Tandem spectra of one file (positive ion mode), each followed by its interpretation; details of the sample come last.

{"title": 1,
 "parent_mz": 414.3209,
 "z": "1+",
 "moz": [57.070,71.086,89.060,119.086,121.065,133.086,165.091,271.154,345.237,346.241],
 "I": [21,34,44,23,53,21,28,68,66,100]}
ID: The ion is C23H44NO5+. (p = 0.99). RT 354 s.
Peak formulas, by exact mass: 57.070: C4H9+; 71.086: C5H11+; 119.086: C9H11+; 121.065: C8H9O+; 165.091: C10H13O2+; 271.154: C14H23O5+

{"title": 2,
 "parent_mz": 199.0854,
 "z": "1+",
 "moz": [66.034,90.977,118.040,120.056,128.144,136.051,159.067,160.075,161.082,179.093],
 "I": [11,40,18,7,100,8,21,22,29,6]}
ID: By mass alone: 159.067 C8H7N4+, 66.034 C4H4N+. RT 433 s.

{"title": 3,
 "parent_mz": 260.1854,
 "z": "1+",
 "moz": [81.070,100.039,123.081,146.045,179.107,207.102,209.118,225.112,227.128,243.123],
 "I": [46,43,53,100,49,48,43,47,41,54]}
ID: Tentative composition C13H26NO4+. (p = 0.81). RT 143 s.
Peak formulas, by exact mass: 81.070: C6H9+; 123.081: C8H11O+; 179.107: C11H15O2+

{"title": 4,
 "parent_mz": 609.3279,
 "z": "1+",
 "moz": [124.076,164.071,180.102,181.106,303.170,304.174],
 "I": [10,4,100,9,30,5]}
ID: Tentative composition C33H45N4O7+. Class: Tetrapyrroles and derivatives. (p = 0.87). RT 225 s.
Peak formulas, by exact mass: 124.076: C7H10NO+; 164.071: C9H10NO2+; 180.102: C10H14NO2+; 303.170: C17H23N2O3+

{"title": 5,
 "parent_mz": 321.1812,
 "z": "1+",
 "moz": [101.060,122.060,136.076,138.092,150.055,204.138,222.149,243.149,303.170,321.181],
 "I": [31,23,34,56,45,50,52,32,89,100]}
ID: Tentative composition C17H25N2O4+. A better scan would help confirm this. (p = 0.75). RT 158 s.
Peak formulas, by exact mass: 101.060: C5H9O2+; 122.060: C7H8NO+; 136.076: C8H10NO+; 138.092: C8H12NO+; 150.055: C8H8NO2+; 204.138: C13H18NO+; 222.149: C13H20NO2+; 243.149: C15H19N2O+; 303.170: C17H23N2O3+; 321.181: C17H25N2O4+ precursor

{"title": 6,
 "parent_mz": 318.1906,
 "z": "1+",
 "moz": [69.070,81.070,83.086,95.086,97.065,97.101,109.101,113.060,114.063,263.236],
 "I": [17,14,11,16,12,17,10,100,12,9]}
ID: Tentative composition C15H28NO6+. A better scan would help confirm this. (p = 0.83). RT 281 s.
Peak formulas, by exact mass: 69.070: C5H9+; 81.070: C6H9+; 83.086: C6H11+; 95.086: C7H11+; 97.065: C6H9O+; 97.101: C7H13+; 109.101: C8H13+; 113.060: C6H9O2+

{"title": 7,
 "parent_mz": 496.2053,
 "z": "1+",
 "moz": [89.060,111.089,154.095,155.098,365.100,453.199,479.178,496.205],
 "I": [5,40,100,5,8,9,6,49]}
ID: Likely formula C24H31N3O7 ([M+Na]+, ion C24H31N3NaO7+). (p = 0.73). RT 183 s.
Peak formulas, by exact mass: 111.089: C4H12N2Na+; 154.095: C5H13N3NaO+; 365.100: C19H18NaO6+; 453.199: C23H30N2NaO6+; 479.178: C24H28N2NaO7+; 496.205: C24H31N3NaO7+ precursor

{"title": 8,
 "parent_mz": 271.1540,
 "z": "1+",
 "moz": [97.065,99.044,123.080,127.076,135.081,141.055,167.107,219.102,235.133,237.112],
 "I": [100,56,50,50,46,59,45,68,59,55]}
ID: Neutral losses: 2 H2O to 235.133. By mass alone: 141.055 C7H9O3+, 135.081 C9H11O+, 127.076 C7H11O2+, 123.080 C8H11O+, 99.044 C5H7O2+, 97.065 C6H9O+. RT 165 s.

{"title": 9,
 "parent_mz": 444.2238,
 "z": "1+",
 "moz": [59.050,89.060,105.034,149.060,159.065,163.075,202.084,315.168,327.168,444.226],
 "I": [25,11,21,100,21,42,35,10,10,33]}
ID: Likely formula C21H30O9 ([M+NH4]+, ion C21H34NO9+). A better scan would help confirm this. (p = 0.73). RT 253 s.
Peak formulas, by exact mass: 59.050: C3H7O+; 89.060: C4H9O2+; 105.034: C7H5O+; 149.060: C9H9O2+; 159.065: C7H11O4+; 163.075: C10H11O2+; 444.226: C21H34NO9+ precursor

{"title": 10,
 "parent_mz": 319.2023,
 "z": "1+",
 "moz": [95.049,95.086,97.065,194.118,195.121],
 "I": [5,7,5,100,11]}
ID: By mass alone: 97.065 C6H9O+, 95.086 C7H11+, 95.049 C6H7O+. Candidate ion formulas, none certain: C18H27N2O3+ (score 0.18, explains 89%). RT 224 s.

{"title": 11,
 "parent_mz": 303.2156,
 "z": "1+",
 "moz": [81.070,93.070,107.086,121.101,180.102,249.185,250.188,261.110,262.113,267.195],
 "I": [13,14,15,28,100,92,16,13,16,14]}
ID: Likely formula C16H30O5 ([M+H]+, ion C16H31O5+). Class: Fatty Acyls. (p = 0.94). RT 235 s.
Peak formulas, by exact mass: 81.070: C6H9+; 93.070: C7H9+; 107.086: C8H11+; 121.101: C9H13+; 249.185: C16H25O2+; 267.195: C16H27O3+

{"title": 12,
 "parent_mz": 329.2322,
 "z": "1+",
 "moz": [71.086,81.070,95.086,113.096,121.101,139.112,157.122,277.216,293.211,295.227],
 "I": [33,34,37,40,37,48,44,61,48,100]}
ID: Likely formula C18H32O5 ([M+H]+, ion C18H33O5+). (p = 0.78). RT 249 s.
Peak formulas, by exact mass: 71.086: C5H11+; 81.070: C6H9+; 95.086: C7H11+; 113.096: C7H13O+; 121.101: C9H13+; 139.112: C9H15O+; 157.122: C9H17O2+; 293.211: C18H29O3+

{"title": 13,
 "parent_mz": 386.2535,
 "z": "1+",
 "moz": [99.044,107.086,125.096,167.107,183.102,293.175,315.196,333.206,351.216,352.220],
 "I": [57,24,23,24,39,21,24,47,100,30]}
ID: Tentative composition C20H36NO6+. (p = 0.85). RT 228 s.
Peak formulas, by exact mass: 99.044: C5H7O2+; 107.086: C8H11+; 125.096: C8H13O+; 167.107: C10H15O2+; 183.102: C10H15O3+; 293.175: C17H25O4+; 315.196: C20H27O3+; 333.206: C20H29O4+; 351.216: C20H31O5+

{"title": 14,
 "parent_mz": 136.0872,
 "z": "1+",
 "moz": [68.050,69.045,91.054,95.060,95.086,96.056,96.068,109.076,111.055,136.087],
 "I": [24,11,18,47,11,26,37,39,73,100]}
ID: Tentative composition C7H10N3+. (p = 0.82). RT 414 s.
Peak formulas, by exact mass: 68.050: C4H6N+; 69.045: C3H5N2+; 95.060: C5H7N2+; 96.056: C4H6N3+; 109.076: C6H9N2+; 136.087: C7H10N3+ precursor

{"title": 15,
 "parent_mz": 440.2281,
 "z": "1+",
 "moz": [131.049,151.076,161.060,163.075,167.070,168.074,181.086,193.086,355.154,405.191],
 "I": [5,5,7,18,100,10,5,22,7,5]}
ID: Tentatively 5,5'-Dimethoxysecoisolariciresinol, COc1cc(CC(CO)C(CO)Cc2cc(OC)c(O)c(OC)c2)cc(OC)c1O (C22H30O8, [M+NH4]+). Class: Dibenzylbutane lignans. (p = 0.54). RT 180 s.
Peak formulas, by exact mass: 131.049: C9H7O+; 151.076: C9H11O2+; 161.060: C10H9O2+; 163.075: C10H11O2+; 167.070: C9H11O3+; 181.086: C10H13O3+; 193.086: C11H13O3+; 355.154: C21H23O5+; 405.191: C22H29O7+
Structure candidates for C22H30O8 [M+NH4]+, most likely first: 5,5'-Dimethoxysecoisolariciresinol, COc1cc(CC(CO)C(CO)Cc2cc(OC)c(O)c(OC)c2)cc(OC)c1O, p=0.54; something else, p=0.46

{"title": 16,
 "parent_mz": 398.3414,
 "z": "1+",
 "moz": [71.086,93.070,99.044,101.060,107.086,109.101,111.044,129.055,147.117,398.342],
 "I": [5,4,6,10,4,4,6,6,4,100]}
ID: Tentative composition C27H44NO+. A better scan would help confirm this. (p = 0.69). RT 247 s.
Peak formulas, by exact mass: 71.086: C5H11+; 93.070: C7H9+; 107.086: C8H11+; 109.101: C8H13+; 147.117: C11H15+; 398.342: C27H44NO+ precursor

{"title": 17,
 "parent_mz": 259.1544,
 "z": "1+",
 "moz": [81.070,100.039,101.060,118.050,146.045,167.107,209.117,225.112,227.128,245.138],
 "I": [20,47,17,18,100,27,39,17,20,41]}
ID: Neutral losses: CH4O to 227.128. By mass alone: 101.060 C5H9O2+, 81.070 C6H9+. RT 141 s.

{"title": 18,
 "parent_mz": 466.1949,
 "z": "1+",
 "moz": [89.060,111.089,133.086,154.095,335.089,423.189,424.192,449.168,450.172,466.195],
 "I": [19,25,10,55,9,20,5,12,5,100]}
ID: Tentative composition C23H29N3NaO6+. This ion alone may not settle the call. (p = 0.82). RT 187 s.
Peak formulas, by exact mass: 111.089: C4H12N2Na+; 154.095: C5H13N3NaO+; 335.089: C18H16NaO5+; 423.189: C22H28N2NaO5+; 449.168: C23H26N2NaO6+; 466.195: C23H29N3NaO6+ precursor

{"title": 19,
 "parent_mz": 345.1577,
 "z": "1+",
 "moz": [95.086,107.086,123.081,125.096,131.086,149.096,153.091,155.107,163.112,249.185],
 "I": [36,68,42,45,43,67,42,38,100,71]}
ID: By mass alone: 163.112 C11H15O+, 155.107 C9H15O2+, 149.096 C10H13O+, 131.086 C10H11+, 125.096 C8H13O+, 123.081 C8H11O+, 107.086 C8H11+, 95.086 C7H11+. RT 221 s.

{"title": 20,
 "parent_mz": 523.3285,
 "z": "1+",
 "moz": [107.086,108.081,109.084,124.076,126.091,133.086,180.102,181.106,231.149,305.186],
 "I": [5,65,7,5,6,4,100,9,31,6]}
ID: By mass alone: 126.091 C7H12NO+, 108.081 C7H10N+. Candidate ion formulas, none certain: C30H43N4O4+ (score 0.08, explains 73%). RT 268 s.

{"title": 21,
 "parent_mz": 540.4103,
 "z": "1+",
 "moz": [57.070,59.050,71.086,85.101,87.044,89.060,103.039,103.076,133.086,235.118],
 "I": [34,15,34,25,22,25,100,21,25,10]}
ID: Likely formula C27H54O9 ([M+NH4]+, ion C27H58NO9+). Class: Carboxylic acids and derivatives. (p = 0.78). RT 360 s.
Peak formulas, by exact mass: 57.070: C4H9+; 59.050: C3H7O+; 71.086: C5H11+; 85.101: C6H13+; 87.044: C4H7O2+; 89.060: C4H9O2+; 103.039: C4H7O3+; 103.076: C5H11O2+; 133.086: C6H13O3+; 235.118: C10H19O6+
Structure candidates for C27H54O9 [M+NH4]+, most likely first: CCCCCCCCCCCCCOCCOCCOCCOCCOCCOCCOCC(=O)O, p=0.12; something else, p=0.88

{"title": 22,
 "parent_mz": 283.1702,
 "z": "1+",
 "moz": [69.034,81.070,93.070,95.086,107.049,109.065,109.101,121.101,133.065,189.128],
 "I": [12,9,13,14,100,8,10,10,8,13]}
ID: Tentative composition C19H23O2+. (p = 0.59). RT 246 s.
Peak formulas, by exact mass: 69.034: C4H5O+; 81.070: C6H9+; 93.070: C7H9+; 95.086: C7H11+; 107.049: C7H7O+; 109.065: C7H9O+; 109.101: C8H13+; 121.101: C9H13+; 133.065: C9H9O+; 189.128: C13H17O+

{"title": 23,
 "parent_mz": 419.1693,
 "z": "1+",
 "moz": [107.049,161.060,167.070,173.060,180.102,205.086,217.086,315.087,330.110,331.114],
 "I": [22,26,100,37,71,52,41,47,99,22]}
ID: Tentatively syringaresinol, COc1cc(C2OCC3C(c4cc(OC)c(O)c(OC)c4)OCC23)cc(OC)c1O (C22H26O8, [M+H]+). (p = 0.64). RT 208 s.
Peak formulas, by exact mass: 107.049: C7H7O+; 161.060: C10H9O2+; 167.070: C9H11O3+; 173.060: C11H9O2+; 205.086: C12H13O3+; 217.086: C13H13O3+; 315.087: C17H15O6+; 330.110: C18H18O6+•
Structure candidates for C22H26O8 [M+H]+, most likely first: syringaresinol, COc1cc(C2OCC3C(c4cc(OC)c(O)c(OC)c4)OCC23)cc(OC)c1O, p=0.64; something else, p=0.36

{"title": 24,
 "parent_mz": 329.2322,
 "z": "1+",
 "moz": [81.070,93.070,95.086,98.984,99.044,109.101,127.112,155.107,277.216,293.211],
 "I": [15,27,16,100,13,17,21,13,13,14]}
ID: Tentative composition C18H33O5+. (p = 0.82). RT 274 s.
Peak formulas, by exact mass: 81.070: C6H9+; 93.070: C7H9+; 95.086: C7H11+; 99.044: C5H7O2+; 109.101: C8H13+; 127.112: C8H15O+; 155.107: C9H15O2+; 293.211: C18H29O3+

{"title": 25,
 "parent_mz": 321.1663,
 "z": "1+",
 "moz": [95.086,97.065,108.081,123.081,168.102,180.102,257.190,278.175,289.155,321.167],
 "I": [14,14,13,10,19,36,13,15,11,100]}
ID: Tentative composition C13H25N2O7+. This spectrum alone may not be enough to confirm it. (p = 0.76). RT 217 s.
Peak formulas, by exact mass: 95.086: C7H11+; 97.065: C6H9O+; 108.081: C7H10N+; 123.081: C8H11O+; 168.102: C9H14NO2+; 180.102: C10H14NO2+; 321.167: C13H25N2O7+ precursor

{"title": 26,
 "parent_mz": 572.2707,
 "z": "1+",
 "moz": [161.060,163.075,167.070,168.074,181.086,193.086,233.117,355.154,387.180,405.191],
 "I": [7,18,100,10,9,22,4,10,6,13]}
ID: [M+NH4]+ of C27H38O12; a weak lead is Ssioriside, COc1cc(CC(CO)C(COC2OCC(O)C(O)C2O)Cc2cc(OC)c(O)c(OC)c2)cc(OC)c1O or something close to it. Class: Lignan glycosides. (p = 0.69). RT 175 s.
Peak formulas, by exact mass: 161.060: C10H9O2+; 163.075: C10H11O2+; 167.070: C9H11O3+; 181.086: C10H13O3+; 193.086: C11H13O3+; 233.117: C14H17O3+; 405.191: C22H29O7+
Structure candidates for C27H38O12 [M+NH4]+, most likely first: Ssioriside, COc1cc(CC(CO)C(COC2OCC(O)C(O)C2O)Cc2cc(OC)c(O)c(OC)c2)cc(OC)c1O, p=0.69; something else, p=0.31

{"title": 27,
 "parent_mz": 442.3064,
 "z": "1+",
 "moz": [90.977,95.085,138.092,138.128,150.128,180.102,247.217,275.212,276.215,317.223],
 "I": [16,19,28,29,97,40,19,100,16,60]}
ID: Likely formula C26H39N3O3 ([M+H]+, ion C26H40N3O3+). (p = 0.75). RT 291 s.
Peak formulas, by exact mass: 95.085: C7H11+; 138.092: C8H12NO+; 138.128: C9H16N+; 150.128: C10H16N+; 180.102: C10H14NO2+; 247.217: C16H27N2+; 275.212: C17H27N2O+; 317.223: C19H29N2O2+

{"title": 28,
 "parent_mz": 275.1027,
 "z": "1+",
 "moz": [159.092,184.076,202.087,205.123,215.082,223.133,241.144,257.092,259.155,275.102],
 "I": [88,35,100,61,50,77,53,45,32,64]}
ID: Neutral losses: H2O to 257.092, C2H4O2 to 215.082. By mass alone: 159.092 C10H11N2+. RT 149 s.

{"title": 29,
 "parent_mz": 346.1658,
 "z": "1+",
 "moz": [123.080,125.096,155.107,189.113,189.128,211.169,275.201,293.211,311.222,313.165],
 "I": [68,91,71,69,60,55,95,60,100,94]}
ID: The ion is C19H24NO5+. A better scan would help confirm this. (p = 0.91). RT 207 s.
Peak formulas, by exact mass: 123.080: C8H11O+; 125.096: C8H13O+; 155.107: C9H15O2+; 189.113: C9H17O4+; 189.128: C13H17O+

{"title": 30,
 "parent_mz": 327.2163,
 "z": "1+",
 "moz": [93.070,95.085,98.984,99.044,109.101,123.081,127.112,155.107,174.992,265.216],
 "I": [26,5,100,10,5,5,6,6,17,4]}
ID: Tentative composition C18H31O5+. Some main peaks are unassigned, so the spectrum may be mixed. RT 274 s.

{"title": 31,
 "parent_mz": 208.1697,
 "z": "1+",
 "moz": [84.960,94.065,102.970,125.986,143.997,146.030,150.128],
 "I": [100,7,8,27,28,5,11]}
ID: Tentative composition C13H22NO+. This spectrum alone may not be enough to confirm it. Some main peaks are unassigned, so the spectrum may be mixed. RT 308 s.

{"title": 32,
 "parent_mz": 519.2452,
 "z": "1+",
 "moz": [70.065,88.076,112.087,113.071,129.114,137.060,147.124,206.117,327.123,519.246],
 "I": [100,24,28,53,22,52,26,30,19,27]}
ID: By mass alone: 147.124 C5H15N4O+, 137.060 C8H9O2+, 129.114 C5H13N4+, 113.071 C5H9N2O+, 112.087 C5H10N3+, 88.076 C4H10NO+, 70.065 C4H8N+. Candidate ion formulas, none certain: C25H35N4O8+ (score 0.24, explains 100%). RT 168 s.

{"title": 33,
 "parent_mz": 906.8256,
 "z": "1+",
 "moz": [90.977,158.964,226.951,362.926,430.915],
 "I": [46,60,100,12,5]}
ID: Probably not a sample metabolite as such: salt cluster ion, C13H9O22F6Na12+. A better scan would help confirm this. (p = 0.69). RT 495 s.

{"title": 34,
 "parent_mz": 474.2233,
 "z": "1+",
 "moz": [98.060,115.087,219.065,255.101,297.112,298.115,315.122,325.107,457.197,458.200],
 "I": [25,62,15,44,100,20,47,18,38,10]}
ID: Tentative composition C24H32N3O7+. (p = 0.81). RT 184 s.
Peak formulas, by exact mass: 98.060: C5H8NO+; 115.087: C5H11N2O+; 219.065: C12H11O4+; 255.101: C16H15O3+; 297.112: C18H17O4+; 315.122: C18H19O5+; 325.107: C19H17O5+; 457.197: C24H29N2O7+

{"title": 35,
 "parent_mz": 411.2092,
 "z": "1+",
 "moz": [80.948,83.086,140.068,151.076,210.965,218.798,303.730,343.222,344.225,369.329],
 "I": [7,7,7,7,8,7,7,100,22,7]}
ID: By mass alone: 151.076 C9H11O2+, 83.086 C6H11+. RT 371 s.

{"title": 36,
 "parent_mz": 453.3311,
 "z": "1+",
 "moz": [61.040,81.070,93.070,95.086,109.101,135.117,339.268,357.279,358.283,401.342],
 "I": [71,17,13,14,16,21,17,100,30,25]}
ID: By mass alone: 135.117 C10H15+, 109.101 C8H13+, 95.086 C7H11+, 93.070 C7H9+, 81.070 C6H9+. Candidate ion formulas, none certain: C25H45N2O5+ (score 0.19, explains 86%). RT 299 s.

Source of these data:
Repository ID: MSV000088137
